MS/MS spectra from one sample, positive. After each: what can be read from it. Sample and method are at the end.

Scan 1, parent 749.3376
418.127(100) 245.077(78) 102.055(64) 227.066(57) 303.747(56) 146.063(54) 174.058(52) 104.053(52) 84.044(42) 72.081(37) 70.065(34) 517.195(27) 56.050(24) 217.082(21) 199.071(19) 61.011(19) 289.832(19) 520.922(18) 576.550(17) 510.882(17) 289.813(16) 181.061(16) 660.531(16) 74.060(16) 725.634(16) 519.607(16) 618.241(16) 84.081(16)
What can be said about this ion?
Fragments with one fitting formula: 102.055 C4H8NO2+, 84.081 C5H10N+, 84.044 C4H6NO+, 74.060 C3H8NO+, 72.081 C4H10N+, 70.065 C4H8N+, 56.050 C3H6N+. Often a marker: 84.081 (lysine or pipecolate immonium), 84.044 (glutamate or glutamine fragment), 70.065 (proline immonium); isomers are possible. Ranked ion formulas (unconfirmed): C40H53N4O6S2+ (score 0.26, explains 80%). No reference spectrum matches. tR 6.2 min. Collision energy 40.

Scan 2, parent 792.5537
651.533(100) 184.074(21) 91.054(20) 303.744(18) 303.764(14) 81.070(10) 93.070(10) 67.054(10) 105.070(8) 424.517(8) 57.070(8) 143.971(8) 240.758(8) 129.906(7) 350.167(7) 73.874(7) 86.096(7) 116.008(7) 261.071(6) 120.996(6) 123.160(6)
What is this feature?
Ion formula C45H79NO8P+; adduct and structure open. tR 7.2 min. Collision energy 40.

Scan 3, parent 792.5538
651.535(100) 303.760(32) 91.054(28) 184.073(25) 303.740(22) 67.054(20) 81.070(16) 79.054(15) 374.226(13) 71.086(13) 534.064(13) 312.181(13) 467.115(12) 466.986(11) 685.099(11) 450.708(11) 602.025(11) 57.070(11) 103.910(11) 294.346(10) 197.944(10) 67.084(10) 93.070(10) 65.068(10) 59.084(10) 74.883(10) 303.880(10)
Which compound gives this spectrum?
Best ion formula, uncertain: C45H79NO8P+. tR 7.8 min. Collision energy 40.
Fragment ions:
651.535 C43H71O4+
312.181 C16H26NO5+
197.944 C2HNO8P+
93.070 C7H9+
91.054 C7H7+
81.070 C6H9+
79.054 C6H7+
71.086 C5H11+
67.054 C5H7+
57.070 C4H9+

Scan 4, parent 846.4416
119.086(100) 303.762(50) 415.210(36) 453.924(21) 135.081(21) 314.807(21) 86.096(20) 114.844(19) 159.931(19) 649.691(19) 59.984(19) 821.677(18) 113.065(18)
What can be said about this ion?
Fragments with one fitting formula: 135.081 C9H11O+, 119.086 C9H11+, 86.096 C5H12N+. Often a marker: 86.096 (leucine or isoleucine immonium); isomers are possible. Formula: undetermined. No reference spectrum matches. tR 8.0 min. Collision energy 40.

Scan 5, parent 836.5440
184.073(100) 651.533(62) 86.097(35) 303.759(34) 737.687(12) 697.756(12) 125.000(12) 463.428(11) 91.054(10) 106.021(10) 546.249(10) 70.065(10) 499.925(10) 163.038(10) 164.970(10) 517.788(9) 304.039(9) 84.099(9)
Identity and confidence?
A weak lead: PS 40:6, C46H78NO10P, [M+H]+. The spectrum may be mixed. tR 8.0 min. Collision energy 40.
Fragment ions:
91.054 C7H7+
86.097 C5H12N+
70.065 C4H8N+

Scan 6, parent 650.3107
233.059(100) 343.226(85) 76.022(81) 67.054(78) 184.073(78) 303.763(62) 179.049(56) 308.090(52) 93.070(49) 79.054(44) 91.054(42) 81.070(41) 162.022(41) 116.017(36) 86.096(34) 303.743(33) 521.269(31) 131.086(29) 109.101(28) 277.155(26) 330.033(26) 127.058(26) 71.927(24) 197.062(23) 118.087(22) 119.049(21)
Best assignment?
Precursor loses C5H7NO3 to 521.269. Fragments with one fitting formula: 131.086 C10H11+, 118.087 C5H12NO2+, 109.101 C8H13+, 93.070 C7H9+, 91.054 C7H7+, 86.096 C5H12N+, 81.070 C6H9+, 79.054 C6H7+, 67.054 C5H7+. Often a marker: 91.054 (benzyl or tropylium); isomers are possible. Formula: undetermined. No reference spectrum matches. tR 8.0 min. Collision energy 40.

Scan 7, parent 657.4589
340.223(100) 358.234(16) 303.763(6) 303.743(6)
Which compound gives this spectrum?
Ranked ion formulas (unconfirmed): C35H66N2O7P+ (score 0.42, explains 56%). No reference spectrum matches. tR 8.2 min. Collision energy 40.

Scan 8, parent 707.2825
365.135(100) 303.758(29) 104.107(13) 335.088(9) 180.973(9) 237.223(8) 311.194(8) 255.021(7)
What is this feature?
Fragments with one fitting formula: 104.107 C5H14NO+. Ranked ion formulas (unconfirmed): C34H47N2O12S+ (score 0.13, explains 75%). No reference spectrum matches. tR 8.5 min. Collision energy 40.

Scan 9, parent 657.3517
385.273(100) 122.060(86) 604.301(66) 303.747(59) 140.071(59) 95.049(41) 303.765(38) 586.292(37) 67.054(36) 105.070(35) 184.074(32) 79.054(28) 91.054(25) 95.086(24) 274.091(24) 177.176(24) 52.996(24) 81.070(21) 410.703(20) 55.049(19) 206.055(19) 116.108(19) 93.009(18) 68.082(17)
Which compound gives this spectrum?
Fragments with one fitting formula: 140.071 C7H10NO2+, 105.070 C8H9+, 95.086 C7H11+, 95.049 C6H7O+, 91.054 C7H7+, 81.070 C6H9+, 79.054 C6H7+, 67.054 C5H7+. Often a marker: 91.054 (benzyl or tropylium); isomers are possible. Formula: undetermined. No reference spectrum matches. tR 8.7 min. Collision energy 40.

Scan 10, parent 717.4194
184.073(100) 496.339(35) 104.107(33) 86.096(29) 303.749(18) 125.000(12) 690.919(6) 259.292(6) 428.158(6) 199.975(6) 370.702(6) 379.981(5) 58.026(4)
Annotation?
Fragments with one fitting formula: 104.107 C5H14NO+, 86.096 C5H12N+. Often a marker: 104.107 (choline); isomers are possible. Formula: undetermined. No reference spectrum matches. tR 9.0 min. Collision energy 40.

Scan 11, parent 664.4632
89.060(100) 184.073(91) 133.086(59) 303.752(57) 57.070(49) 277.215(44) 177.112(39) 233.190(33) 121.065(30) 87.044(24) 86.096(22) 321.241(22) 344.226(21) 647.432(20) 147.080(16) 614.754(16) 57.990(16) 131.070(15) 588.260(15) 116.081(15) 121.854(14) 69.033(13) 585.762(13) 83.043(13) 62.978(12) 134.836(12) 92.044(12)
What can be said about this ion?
Fragments with one fitting formula: 89.060 C4H9O2+, 87.044 C4H7O2+, 86.096 C5H12N+, 57.070 C4H9+. Often a marker: 89.060 (polyethylene glycol unit); isomers are possible. Formula: undetermined. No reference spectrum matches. tR 9.0 min. Collision energy 40.

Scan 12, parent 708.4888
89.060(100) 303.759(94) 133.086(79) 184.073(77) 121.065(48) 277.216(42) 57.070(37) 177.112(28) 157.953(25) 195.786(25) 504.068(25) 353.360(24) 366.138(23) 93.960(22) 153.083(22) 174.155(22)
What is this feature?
Fragments with one fitting formula: 133.086 C6H13O3+, 89.060 C4H9O2+, 57.070 C4H9+. Often a marker: 133.086 (polyethylene glycol unit), 89.060 (polyethylene glycol unit); isomers are possible. Formula: undetermined. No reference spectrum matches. tR 9.0 min. Collision energy 40.

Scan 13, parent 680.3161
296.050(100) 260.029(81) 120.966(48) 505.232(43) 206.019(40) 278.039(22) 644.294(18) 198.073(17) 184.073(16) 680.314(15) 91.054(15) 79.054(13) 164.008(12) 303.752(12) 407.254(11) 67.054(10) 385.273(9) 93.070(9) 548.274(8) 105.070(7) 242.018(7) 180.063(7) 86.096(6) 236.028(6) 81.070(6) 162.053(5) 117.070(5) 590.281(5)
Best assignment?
Fragments with one fitting formula: 117.070 C9H9+, 105.070 C8H9+, 93.070 C7H9+, 91.054 C7H7+, 86.096 C5H12N+, 81.070 C6H9+, 79.054 C6H7+, 67.054 C5H7+. Formula: undetermined. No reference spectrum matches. tR 9.2 min. Collision energy 40.

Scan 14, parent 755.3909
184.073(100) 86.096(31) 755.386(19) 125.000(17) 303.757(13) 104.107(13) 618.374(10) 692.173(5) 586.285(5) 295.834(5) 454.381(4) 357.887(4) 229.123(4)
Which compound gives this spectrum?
Fragments with one fitting formula: 104.107 C5H14NO+, 86.096 C5H12N+. Formula: undetermined. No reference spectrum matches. tR 9.2 min. Collision energy 40.

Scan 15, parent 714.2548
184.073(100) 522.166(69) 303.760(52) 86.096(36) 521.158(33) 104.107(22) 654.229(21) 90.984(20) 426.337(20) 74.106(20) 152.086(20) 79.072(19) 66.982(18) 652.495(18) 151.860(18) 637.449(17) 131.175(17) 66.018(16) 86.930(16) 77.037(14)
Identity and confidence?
Fragments with one fitting formula: 104.107 C5H14NO+, 86.096 C5H12N+. Often a marker: 104.107 (choline); isomers are possible. Formula: undetermined. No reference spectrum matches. tR 9.2 min. Collision energy 40.

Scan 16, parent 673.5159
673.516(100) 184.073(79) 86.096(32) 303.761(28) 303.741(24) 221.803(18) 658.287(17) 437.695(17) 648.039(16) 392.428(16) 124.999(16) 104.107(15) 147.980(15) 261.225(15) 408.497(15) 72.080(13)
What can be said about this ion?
Fragments with one fitting formula: 104.107 C5H14NO+, 86.096 C5H12N+, 72.080 C4H10N+. Often a marker: 104.107 (choline); isomers are possible. Formula: undetermined. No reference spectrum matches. tR 9.2 min. Collision energy 40.

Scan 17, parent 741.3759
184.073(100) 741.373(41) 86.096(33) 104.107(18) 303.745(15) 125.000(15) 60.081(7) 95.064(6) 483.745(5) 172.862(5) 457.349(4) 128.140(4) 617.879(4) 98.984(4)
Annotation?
Fragments with one fitting formula: 104.107 C5H14NO+, 86.096 C5H12N+, 60.081 C3H10N+. Often a marker: 104.107 (choline); isomers are possible. Formula: undetermined. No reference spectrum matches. tR 9.2 min. Collision energy 40.

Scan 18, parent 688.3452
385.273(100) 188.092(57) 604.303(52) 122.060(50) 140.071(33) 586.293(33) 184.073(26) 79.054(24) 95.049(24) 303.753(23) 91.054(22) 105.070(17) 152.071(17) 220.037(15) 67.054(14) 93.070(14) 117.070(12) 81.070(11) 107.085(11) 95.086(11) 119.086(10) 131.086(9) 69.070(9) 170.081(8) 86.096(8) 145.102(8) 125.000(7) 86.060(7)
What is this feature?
Tentatively CCC=CCC=CCC=CCC=CCC=CCC=CCCC(=O)OC(CO)COP(=O)(O)OCCNCC1(O)OCC(O)C(O)C1O or a related isomer (C33H54NO12P, [M+H]+). tR 9.2 min. Collision energy 40.
Candidates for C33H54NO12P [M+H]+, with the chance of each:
CCC=CCC=CCC=CCC=CCC=CCC=CCCC(=O)OCC(O)COP(=O)(O)OCCNCC1(O)OCC(O)C(O)C1O (30%)
CCC=CCC=CCC=CCC=CCC=CCC=CCCC(=O)OC(CO)COP(=O)(O)OCCNCC1(O)OCC(O)C(O)C1O (29%)
not listed (41%)
Fragment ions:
604.303 C32H47NO8P+ (loss of CH8O4)
586.293 C32H45NO7P+
220.037 C7H11NO5P+
188.092 C8H14NO4+
170.081 C8H12NO3+
152.071 C8H10NO2+
145.102 C11H13+
140.071 C7H10NO2+
131.086 C10H11+
122.060 C7H8NO+
119.086 C9H11+
117.070 C9H9+
107.085 C8H11+
105.070 C8H9+
95.086 C7H11+
95.049 C6H7O+
93.070 C7H9+
91.054 C7H7+
86.096 C5H12N+
86.060 C4H8NO+
81.070 C6H9+
79.054 C6H7+
69.070 C5H9+
67.054 C5H7+

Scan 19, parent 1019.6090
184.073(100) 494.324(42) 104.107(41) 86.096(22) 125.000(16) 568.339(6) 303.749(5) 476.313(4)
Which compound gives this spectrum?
Fragments with one fitting formula: 104.107 C5H14NO+, 86.096 C5H12N+. Often a marker: 104.107 (choline); isomers are possible. Formula: undetermined. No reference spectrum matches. tR 9.3 min. Collision energy 40.

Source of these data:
Organism or sample type: Homo sapiens
MS platform: Thermo Q Exactive HF-X Orbitrap
This injection: treatment: beta-glucan; method: reversed phase C18, positive mode; material: monocytes (cultured cells); sample source: Cultured cells; chromatography: Reversed phase; ACQUITY UPLC BEH C18 (100 x 2.1mm,1.7um)
Project: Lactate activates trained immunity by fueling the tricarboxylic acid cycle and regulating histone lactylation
